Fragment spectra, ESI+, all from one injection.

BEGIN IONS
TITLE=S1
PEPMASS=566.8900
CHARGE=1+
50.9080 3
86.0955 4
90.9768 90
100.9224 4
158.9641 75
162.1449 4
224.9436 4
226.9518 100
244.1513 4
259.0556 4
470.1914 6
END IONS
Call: Reads as inorganic or metal-containing ion. Elutes at 691 s.

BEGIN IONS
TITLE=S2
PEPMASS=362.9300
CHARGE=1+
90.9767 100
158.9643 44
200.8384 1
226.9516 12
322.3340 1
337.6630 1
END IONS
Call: Reads as salt cluster ion (C2H9O10SNa6+). Elutes at 691 s.

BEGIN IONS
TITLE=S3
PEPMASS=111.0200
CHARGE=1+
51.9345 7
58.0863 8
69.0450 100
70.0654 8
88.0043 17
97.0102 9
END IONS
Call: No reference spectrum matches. No formula scored well. Elutes at 695 s.

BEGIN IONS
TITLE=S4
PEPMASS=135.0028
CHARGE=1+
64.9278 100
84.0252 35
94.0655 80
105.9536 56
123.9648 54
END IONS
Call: Reads as inorganic or metal-containing ion. Elutes at 701 s.

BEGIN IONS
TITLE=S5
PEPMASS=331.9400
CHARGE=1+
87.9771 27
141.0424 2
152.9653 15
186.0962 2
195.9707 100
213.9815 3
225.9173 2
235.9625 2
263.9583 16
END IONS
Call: Reads as inorganic or metal-containing ion. Elutes at 702 s.

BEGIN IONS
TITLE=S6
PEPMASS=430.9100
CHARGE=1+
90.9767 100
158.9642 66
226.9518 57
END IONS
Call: Reads as inorganic or metal-containing ion. Elutes at 703 s.

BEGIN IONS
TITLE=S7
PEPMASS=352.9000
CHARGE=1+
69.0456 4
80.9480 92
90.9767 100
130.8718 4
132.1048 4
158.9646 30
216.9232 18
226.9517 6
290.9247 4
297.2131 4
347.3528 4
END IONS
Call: Reads as inorganic or metal-containing ion. Elutes at 703 s.

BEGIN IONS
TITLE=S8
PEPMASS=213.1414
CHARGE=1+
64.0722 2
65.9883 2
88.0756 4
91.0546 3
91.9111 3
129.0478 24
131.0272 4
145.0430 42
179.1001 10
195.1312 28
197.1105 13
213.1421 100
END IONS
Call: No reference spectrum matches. No formula scored well. Precursor loses H2O to 195.1312. Elutes at 703 s.

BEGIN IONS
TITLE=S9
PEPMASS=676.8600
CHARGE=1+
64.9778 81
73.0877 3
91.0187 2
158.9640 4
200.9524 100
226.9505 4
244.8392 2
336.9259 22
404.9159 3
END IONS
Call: Reads as inorganic or metal-containing ion. Elutes at 704 s.

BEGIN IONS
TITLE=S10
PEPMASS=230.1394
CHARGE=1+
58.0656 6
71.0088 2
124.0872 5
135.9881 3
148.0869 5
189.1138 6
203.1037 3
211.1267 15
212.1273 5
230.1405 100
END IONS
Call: Composition C12H16N5+; not identified further. A better scan would help confirm this. Elutes at 704 s.

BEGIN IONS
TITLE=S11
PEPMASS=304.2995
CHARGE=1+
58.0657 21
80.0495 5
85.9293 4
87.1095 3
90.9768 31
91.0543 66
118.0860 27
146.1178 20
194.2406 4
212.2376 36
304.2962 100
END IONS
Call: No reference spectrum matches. No formula scored well. Low-mass fragments fit 91.0543 C7H7+, 80.0495 C5H6N+, 58.0657 C3H8N+. Elutes at 704 s.

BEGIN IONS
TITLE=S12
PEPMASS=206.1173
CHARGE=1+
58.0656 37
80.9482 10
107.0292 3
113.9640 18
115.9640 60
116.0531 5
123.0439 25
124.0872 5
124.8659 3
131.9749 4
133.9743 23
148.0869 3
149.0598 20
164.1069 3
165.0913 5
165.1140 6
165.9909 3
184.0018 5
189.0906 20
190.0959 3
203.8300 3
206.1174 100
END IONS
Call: Composition C12H16NO2+; not identified further. A better scan would help confirm this. Elutes at 704 s.

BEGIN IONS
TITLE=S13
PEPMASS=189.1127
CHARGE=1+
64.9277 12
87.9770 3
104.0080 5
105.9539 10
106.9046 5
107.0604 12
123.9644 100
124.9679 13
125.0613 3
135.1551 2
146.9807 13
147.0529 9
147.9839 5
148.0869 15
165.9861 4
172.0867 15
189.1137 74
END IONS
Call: Ion formula probably C10H13N4+. A better scan would help confirm this. Elutes at 705 s.

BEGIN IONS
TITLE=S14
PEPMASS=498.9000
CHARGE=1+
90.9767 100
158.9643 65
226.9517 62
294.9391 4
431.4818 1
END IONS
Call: Reads as salt cluster ion (C7H3O10F6Na6+). Elutes at 705 s.

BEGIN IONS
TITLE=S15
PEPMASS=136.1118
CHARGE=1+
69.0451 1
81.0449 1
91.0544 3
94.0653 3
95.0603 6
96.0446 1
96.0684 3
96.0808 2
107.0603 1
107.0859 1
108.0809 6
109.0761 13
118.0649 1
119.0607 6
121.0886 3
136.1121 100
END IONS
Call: Composition C9H14N+; not identified further. Elutes at 706 s.

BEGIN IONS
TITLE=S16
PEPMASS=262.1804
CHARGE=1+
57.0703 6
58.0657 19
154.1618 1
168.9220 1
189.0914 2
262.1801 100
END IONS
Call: Ion formula probably C16H24NO2+. Elutes at 708 s.
Annotated peaks: 57.0703 C4H9+; 58.0657 C3H8N+; 189.0914 C12H13O2+ (loss of C4H11N); 262.1801 C16H24NO2+ precursor

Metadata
Source: Rattus norvegicus
Instrument: Q Exactive
Preparation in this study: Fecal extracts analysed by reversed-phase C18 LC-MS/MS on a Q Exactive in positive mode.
Setting: normal light-dark cycle
Material: feces
Treatment: control diet
Study: ONR Primary - Rat - fecal
Keywords: ONR, Stool, metabolomics, sleep, GNPS
Accession: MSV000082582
